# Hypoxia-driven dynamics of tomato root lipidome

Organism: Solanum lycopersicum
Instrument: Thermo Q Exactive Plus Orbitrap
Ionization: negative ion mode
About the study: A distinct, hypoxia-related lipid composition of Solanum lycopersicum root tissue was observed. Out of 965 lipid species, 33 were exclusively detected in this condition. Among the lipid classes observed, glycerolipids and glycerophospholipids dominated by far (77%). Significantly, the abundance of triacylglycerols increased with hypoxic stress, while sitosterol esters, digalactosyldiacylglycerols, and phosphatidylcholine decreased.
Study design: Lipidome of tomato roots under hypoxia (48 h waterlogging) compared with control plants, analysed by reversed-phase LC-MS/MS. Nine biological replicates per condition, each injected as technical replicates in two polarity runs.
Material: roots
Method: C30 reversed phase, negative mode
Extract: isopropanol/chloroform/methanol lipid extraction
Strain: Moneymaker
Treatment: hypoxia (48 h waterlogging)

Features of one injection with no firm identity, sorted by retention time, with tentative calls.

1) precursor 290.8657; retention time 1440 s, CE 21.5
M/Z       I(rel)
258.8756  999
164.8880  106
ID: Likely inorganic or metal-containing ion. A better scan would help confirm this. Estimated probability 0.78.

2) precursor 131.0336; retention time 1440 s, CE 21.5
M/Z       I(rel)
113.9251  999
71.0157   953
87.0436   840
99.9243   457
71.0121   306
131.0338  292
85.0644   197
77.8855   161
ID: Mass differences fit CO2 to 87.0436, C2H4O2 to 71.0121. The spectrum may be mixed.

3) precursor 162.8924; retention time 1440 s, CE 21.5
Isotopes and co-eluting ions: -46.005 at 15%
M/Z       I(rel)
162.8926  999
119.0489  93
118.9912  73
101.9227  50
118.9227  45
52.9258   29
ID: Likely inorganic or metal-containing ion. A better scan would help confirm this. Estimated probability 0.78.

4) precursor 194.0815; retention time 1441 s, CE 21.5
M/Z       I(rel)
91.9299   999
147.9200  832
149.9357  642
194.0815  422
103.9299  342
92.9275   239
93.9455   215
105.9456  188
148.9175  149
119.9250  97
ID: Likely inorganic or metal-containing ion. Estimated probability 0.80. The spectrum may be mixed.

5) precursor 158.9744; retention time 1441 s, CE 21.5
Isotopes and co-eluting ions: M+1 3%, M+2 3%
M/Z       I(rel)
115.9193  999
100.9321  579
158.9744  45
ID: Likely inorganic or metal-containing ion. Estimated probability 0.80.

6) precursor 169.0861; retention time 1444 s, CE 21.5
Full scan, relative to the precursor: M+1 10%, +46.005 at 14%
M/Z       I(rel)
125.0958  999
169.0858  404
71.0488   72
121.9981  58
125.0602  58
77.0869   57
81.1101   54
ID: Mass differences fit CO2 to 125.0958.

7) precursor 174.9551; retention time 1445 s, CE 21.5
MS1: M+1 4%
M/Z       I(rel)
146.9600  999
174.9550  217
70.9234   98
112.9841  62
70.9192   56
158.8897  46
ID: Likely inorganic or metal-containing ion. A better scan would help confirm this. Estimated probability 0.78.

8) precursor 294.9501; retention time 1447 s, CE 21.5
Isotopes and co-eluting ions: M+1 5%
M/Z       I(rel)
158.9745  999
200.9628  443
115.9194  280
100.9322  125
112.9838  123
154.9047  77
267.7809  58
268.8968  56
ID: Likely inorganic or metal-containing ion. Estimated probability 0.80.
